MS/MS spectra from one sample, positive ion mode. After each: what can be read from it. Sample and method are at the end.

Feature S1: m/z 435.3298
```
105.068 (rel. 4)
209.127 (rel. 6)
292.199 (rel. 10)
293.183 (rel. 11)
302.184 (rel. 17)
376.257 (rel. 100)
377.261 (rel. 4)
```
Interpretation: Precursor loses C3H9N to 376.257. Candidate ion formulas, none certain: C24H43N4O3+ 0.14. Eluted at 352 s. Collision energy 32.

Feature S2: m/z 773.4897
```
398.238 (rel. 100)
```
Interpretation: [2M+Na]+ of C21H33N3O3; best candidate, uncertain: CC(C)(C)C(=O)Nc1cc(NC(=O)C(C)(C)C)cc(NC(=O)C(C)(C)C)c1. Likely class: Benzene and substituted derivatives. Another ion of the same compound would help confirm this. Confidence 0.65. Eluted at 352 s. Collision energy 59.

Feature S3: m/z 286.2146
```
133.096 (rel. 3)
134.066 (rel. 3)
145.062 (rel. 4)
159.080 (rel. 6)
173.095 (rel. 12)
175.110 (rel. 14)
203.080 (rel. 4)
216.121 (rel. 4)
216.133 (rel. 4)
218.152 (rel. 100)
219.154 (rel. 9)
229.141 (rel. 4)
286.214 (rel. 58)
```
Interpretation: Best ion formula, uncertain: C19H28NO+. A better scan would help confirm this. Confidence 0.85. Eluted at 365 s. Collision energy 20.
Annotated peaks: 159.080: C11H11O+ | 173.095: C12H13O+ | 175.110: C12H15O+ | 218.152: C14H20NO+ (loss of C5H8) | 286.214: precursor
Chance of each structure for C19H27NO [M+H]+: Pentazocine, CC(C)=CCN1CCC2(C)c3cc(O)ccc3CC1C2C (0.24) | CC(C)=CCN1C2CCCC(c3cccc(O)c3)(C2)C1C (0.11) | CC(C)=CCN1CCC2(C)c3cc(O)ccc3CCC2C1 (0.04) | other (0.61)

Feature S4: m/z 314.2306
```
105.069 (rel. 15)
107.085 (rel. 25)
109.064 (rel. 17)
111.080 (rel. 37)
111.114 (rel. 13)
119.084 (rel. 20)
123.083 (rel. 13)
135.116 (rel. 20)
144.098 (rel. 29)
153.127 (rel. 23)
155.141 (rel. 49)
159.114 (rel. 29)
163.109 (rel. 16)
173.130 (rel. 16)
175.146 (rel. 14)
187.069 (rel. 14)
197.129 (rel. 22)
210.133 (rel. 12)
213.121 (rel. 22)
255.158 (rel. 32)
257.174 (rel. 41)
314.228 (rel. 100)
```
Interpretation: Precursor loses C3H9N to 255.158. Small ions: 153.127 C10H17O+, 135.116 C10H15+, 111.080 C7H11O+, 107.085 C8H11+, 105.069 C8H9+. Eluted at 361 s. Collision energy 23.

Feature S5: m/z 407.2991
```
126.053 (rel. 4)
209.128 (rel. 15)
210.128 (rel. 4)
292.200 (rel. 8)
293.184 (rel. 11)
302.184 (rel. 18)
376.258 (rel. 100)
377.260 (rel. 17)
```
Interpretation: Precursor loses CH5N to 376.258. Candidate ion formulas, none certain: C22H39N4O3+ 0.58. The first would be C22H38N4O3 as [M+H]+. Under C22H39N4O3+: peaks explained: 376.258 C21H34N3O3+, 293.184 C16H25N2O3+, 292.200 C16H26N3O2+, 209.128 C11H17N2O2+. Eluted at 369 s. Collision energy 30.

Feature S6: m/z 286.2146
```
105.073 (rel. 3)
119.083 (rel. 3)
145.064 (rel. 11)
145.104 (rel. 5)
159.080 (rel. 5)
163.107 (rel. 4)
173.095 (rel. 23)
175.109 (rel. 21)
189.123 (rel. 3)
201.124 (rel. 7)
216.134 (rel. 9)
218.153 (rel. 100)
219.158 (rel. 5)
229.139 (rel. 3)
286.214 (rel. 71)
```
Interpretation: Best ion formula, uncertain: C19H28NO+. A better scan would help confirm this. Confidence 0.85. Eluted at 355 s. Collision energy 20.
Annotated peaks: 145.064: C10H9O+ | 159.080: C11H11O+ | 173.095: C12H13O+ | 218.153: C14H20NO+ (loss of C5H8) | 286.214: precursor
Chance of each structure for C19H27NO [M+H]+: Pentazocine, CC(C)=CCN1CCC2(C)c3cc(O)ccc3CC1C2C (0.24) | CC(C)=CCN1C2CCCC(c3cccc(O)c3)(C2)C1C (0.11) | CC(C)=CCN1CCC2(C)c3cc(O)ccc3CCC2C1 (0.04) | other (0.61)

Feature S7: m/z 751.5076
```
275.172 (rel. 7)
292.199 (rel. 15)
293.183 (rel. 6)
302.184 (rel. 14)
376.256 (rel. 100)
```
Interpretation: Best ion formula, uncertain: C42H67N6O6+. Likely class: Benzene and substituted derivatives. Confidence 0.81. Eluted at 368 s. Collision energy 58.
Annotated peaks: 292.199: C16H26N3O2+ | 293.183: C16H25N2O3+ | 302.184: C17H24N3O2+ | 376.256: C21H34N3O3+

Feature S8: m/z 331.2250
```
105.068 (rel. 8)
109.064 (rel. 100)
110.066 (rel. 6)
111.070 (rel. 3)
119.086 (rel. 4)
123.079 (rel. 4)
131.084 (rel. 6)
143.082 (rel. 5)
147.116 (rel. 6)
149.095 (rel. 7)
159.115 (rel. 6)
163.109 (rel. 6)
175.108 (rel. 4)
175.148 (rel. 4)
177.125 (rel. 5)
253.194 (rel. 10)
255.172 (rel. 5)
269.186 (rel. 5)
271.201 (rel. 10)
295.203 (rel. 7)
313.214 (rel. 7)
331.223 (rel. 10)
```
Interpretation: [M+H]+ of C21H30O3; best candidate, uncertain: hydroxyprogesterone, CC(=O)C1(O)CCC2C3CCC4=CC(=O)CCC4(C)C3CCC21C. Likely class: Steroids and steroid derivatives. Confidence 0.55. Eluted at 358 s. Collision energy 24.
Annotated peaks: 109.064: C7H9O+ | 131.084: C10H11+ | 147.116: C11H15+ | 149.095: C10H13O+ | 177.125: C12H17O+ | 253.194: C19H25+ (loss of C2H6O3) | 255.172: C18H23O+ (loss of C3H8O2) | 295.203: C21H27O+ (loss of 2 H2O) | 313.214: C21H29O2+ (loss of H2O) | 331.223: precursor
Chance of each structure for C21H30O3 [M+H]+: hydroxyprogesterone, CC(=O)C1(O)CCC2C3CCC4=CC(=O)CCC4(C)C3CCC21C (0.55) | 16alpha-hydroxyprogesterone, CC(=O)C1C(O)CC2C3CCC4=CC(=O)CCC4(C)C3CCC21C (0.11) | CC(=O)C1CCC2(O)C3CCC4=CC(=O)CCC4(C)C3CCC12C (0.05) | CC(=O)C1(O)CC(C)C2C3CCC4=CC(=O)CCC4C3CCC21C (0.05) | 15beta-Hydroxyprogesterone, CC(=O)C1CC(O)C2C3CCC4=CC(=O)CCC4(C)C3CCC12C (0.03) | other (0.21)

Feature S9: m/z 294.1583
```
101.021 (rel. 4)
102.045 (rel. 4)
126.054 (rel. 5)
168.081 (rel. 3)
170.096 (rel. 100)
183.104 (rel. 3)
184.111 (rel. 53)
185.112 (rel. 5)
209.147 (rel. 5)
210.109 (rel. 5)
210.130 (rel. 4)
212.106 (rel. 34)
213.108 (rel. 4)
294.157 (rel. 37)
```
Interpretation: [M+H]+ of C18H19N3O; best candidate, uncertain: ondansetron, Cc1nccn1CC1CCc2c(c3ccccc3n2C)C1=O. Likely class: Indoles and derivatives. A better scan would help confirm this. Confidence 0.70. Eluted at 362 s. Collision energy 21.
Annotated peaks: 170.096: C12H12N+ | 184.111: C13H14N+ | 212.106: C14H14NO+ (loss of C4H6N2) | 294.157: precursor
Chance of each structure: ondansetron, Cc1nccn1CC1CCc2c(c3ccccc3n2C)C1=O as [M+H]+ (0.70) | Cn1c2c(c3ccccc31)C(=O)C(Cn1cc[n+](C)c1)CC2 as [M]+ (0.03) | Cc1nccn1CC1(C)CCC(=O)c2c1[nH]c1ccccc21 as [M+H]+ (0.03) | other (0.24)

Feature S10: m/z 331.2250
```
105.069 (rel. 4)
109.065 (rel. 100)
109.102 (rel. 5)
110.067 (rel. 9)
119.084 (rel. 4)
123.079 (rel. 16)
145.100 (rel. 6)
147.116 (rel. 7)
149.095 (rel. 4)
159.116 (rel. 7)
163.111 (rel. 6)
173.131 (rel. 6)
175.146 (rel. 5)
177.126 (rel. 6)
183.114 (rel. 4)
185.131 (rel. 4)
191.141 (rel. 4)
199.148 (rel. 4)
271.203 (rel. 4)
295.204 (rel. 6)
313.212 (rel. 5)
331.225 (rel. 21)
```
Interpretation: [M+H]+ of C21H30O3; best candidate, uncertain: hydroxyprogesterone, CC(=O)C1(O)CCC2C3CCC4=CC(=O)CCC4(C)C3CCC21C. Likely class: Steroids and steroid derivatives. Confidence 0.56. Eluted at 368 s. Collision energy 24.
Annotated peaks: 109.065: C7H9O+ | 123.079: C8H11O+ | 145.100: C11H13+ | 147.116: C11H15+ | 149.095: C10H13O+ | 159.116: C12H15+ | 163.111: C11H15O+ | 173.131: C13H17+ | 177.126: C12H17O+ | 271.203: C19H27O+ (loss of C2H4O2) | 295.204: C21H27O+ (loss of 2 H2O) | 331.225: precursor
Chance of each structure for C21H30O3 [M+H]+: hydroxyprogesterone, CC(=O)C1(O)CCC2C3CCC4=CC(=O)CCC4(C)C3CCC21C (0.56) | 16alpha-hydroxyprogesterone, CC(=O)C1C(O)CC2C3CCC4=CC(=O)CCC4(C)C3CCC21C (0.11) | CC(=O)C1CCC2(O)C3CCC4=CC(=O)CCC4(C)C3CCC12C (0.05) | CC(=O)C1(O)CC(C)C2C3CCC4=CC(=O)CCC4C3CCC21C (0.05) | 15beta-Hydroxyprogesterone, CC(=O)C1CC(O)C2C3CCC4=CC(=O)CCC4(C)C3CCC12C (0.03) | other (0.20)

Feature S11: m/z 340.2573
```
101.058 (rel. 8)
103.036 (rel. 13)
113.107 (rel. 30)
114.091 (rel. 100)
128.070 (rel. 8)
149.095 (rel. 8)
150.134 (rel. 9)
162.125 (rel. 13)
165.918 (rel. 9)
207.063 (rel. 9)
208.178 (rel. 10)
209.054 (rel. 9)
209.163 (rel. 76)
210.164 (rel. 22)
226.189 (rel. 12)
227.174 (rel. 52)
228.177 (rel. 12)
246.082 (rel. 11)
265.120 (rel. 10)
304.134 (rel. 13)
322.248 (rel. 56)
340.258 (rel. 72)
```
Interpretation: Best ion formula, uncertain: C18H34N3O3+. Confidence 0.83. Eluted at 349 s. Collision energy 25.
Annotated peaks: 101.058: C5H9O2+ | 113.107: C6H13N2+ | 114.091: C6H12NO+ | 128.070: C6H10NO2+ | 149.095: C10H13O+ | 209.163: C12H21N2O+ | 226.189: C12H24N3O+ | 227.174: C12H23N2O2+ | 322.248: C18H32N3O2+ (loss of H2O) | 340.258: precursor

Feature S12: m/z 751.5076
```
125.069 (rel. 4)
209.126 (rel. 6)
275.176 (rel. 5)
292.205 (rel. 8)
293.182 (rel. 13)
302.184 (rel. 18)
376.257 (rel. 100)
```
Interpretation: Best ion formula, uncertain: C42H67N6O6+. Likely class: Benzene and substituted derivatives. Confidence 0.81. Eluted at 358 s. Collision energy 58.
Annotated peaks: 125.069: C6H9N2O+ | 275.176: C21H23+ | 292.205: C21H26N+ | 302.184: C17H24N3O2+ | 376.257: C21H34N3O3+

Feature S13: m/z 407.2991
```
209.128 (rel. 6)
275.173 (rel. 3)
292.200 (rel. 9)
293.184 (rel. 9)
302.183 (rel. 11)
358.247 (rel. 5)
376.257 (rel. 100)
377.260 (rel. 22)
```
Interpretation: Precursor loses CH5N to 376.257. Candidate ion formulas, none certain: C22H39N4O3+ 0.56. The first would be C22H38N4O3 as [M+H]+. Under C22H39N4O3+: fragment formulas: 376.257 C21H34N3O3+, 358.247 C21H32N3O2+, 293.184 C16H25N2O3+, 292.200 C16H26N3O2+, 209.128 C11H17N2O2+. Eluted at 358 s. Collision energy 30.

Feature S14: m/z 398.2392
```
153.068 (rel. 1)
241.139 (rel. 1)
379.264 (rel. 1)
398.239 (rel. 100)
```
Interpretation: The ion is C21H33N3NaO3+. Another ion of the same compound would help confirm this. Eluted at 365 s. Collision energy 29.4.

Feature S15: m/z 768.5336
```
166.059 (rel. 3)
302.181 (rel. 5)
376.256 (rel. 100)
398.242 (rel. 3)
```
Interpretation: [2M+NH4]+ of C21H33N3O3; best candidate, uncertain: CC(C)(C)C(=O)Nc1cc(NC(=O)C(C)(C)C)cc(NC(=O)C(C)(C)C)c1. Likely class: Benzene and substituted derivatives. Another ion of the same compound would help confirm this. Confidence 0.65. Eluted at 365 s. Collision energy 59.
Annotated peaks: 376.256: C21H34N3O3+

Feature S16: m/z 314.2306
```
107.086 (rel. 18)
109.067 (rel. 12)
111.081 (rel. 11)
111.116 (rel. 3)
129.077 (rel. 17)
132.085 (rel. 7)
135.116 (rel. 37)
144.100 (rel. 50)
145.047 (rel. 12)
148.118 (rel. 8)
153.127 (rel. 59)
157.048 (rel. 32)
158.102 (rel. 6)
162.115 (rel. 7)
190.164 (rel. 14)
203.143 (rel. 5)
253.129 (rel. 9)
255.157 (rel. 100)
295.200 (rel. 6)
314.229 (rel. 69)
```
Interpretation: Best ion formula, uncertain: C17H32NO4+. Likely class: Fatty Acyls. Confidence 0.82. Eluted at 351 s. Collision energy 23.
Annotated peaks: 111.081: C7H11O+ | 135.116: C10H15+ | 144.100: C7H14NO2+ | 153.127: C10H17O+ | 157.048: C7H9O4+ | 255.157: C14H23O4+ (loss of C3H9N) | 314.229: precursor

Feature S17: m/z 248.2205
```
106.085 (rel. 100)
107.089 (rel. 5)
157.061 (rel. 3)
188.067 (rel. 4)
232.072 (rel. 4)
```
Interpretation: Small ions: 106.085 C4H12NO2+. Candidate ion formulas, none certain: C13H30NO3+ 0.14. Eluted at 348 s. Collision energy 17.

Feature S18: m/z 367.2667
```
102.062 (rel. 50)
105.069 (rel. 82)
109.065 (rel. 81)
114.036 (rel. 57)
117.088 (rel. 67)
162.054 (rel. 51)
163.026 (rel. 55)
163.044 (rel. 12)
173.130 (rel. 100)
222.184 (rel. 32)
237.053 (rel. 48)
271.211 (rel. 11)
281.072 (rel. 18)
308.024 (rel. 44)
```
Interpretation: Small ions: 109.065 C7H9O+, 105.069 C8H9+. Eluted at 359 s. Collision energy 27.

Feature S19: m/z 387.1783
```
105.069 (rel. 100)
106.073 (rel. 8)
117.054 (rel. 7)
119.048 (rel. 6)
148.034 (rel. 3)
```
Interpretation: [M+H]+ of C22H26O6; best candidate, uncertain: Cc1ccc(C2OC3COC(c4ccc(C)cc4)OC3C(C(O)CO)O2)cc1. A better scan would help confirm this. Confidence 0.51. Eluted at 352 s. Collision energy 29.
Annotated peaks: 105.069: C8H9+ | 117.054: C5H9O3+ | 119.048: C8H7O+
Chance of each structure for C22H26O6 [M+H]+: Cc1ccc(C2OC3COC(c4ccc(C)cc4)OC3C(C(O)CO)O2)cc1 (0.51) | Cc1ccc(C2OCC(C(O)C(O)C3COC(c4ccc(C)cc4)O3)O2)cc1 (0.03) | other (0.46)

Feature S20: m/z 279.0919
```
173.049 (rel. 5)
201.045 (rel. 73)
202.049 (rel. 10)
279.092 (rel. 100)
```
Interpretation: [M+H]+ of C18H15OP, probably Triphenylphosphine oxide, O=P(c1ccccc1)(c1ccccc1)c1ccccc1. Likely class: Benzene and substituted derivatives. Confidence 0.72. Eluted at 365 s. Collision energy 20.
Annotated peaks: 201.045: C12H10OP+ (loss of C6H6) | 279.092: precursor
Chance of each structure for C18H15OP [M+H]+: Triphenylphosphine oxide, O=P(c1ccccc1)(c1ccccc1)c1ccccc1 (0.72) | other (0.28)

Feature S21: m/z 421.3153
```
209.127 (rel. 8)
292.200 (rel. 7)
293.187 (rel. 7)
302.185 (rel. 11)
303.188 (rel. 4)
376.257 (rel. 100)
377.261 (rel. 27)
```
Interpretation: Precursor loses C2H7N to 376.257. Candidate ion formulas, none certain: C23H41N4O3+ 0.52. The first would be C23H40N4O3 as [M+H]+. Under C23H41N4O3+: fragments: 376.257 C21H34N3O3+, 292.200 C16H26N3O2+, 209.127 C11H17N2O2+. Eluted at 354 s. Collision energy 31.

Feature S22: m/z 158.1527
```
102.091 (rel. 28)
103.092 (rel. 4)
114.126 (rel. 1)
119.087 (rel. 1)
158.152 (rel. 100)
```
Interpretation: C9H20NO+; most likely C9H19NO as [M+H]+. No structure assigned. Confidence 0.88. Eluted at 361 s. Collision energy 10.
Annotated peaks: 102.091: C5H12NO+ (loss of C4H8) | 158.152: precursor

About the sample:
Organism or sample type: Homo sapiens
Acquired on: Agilent 6550 QTOF
Method: RPLC positive mode
Material: follicular fluid
Sample: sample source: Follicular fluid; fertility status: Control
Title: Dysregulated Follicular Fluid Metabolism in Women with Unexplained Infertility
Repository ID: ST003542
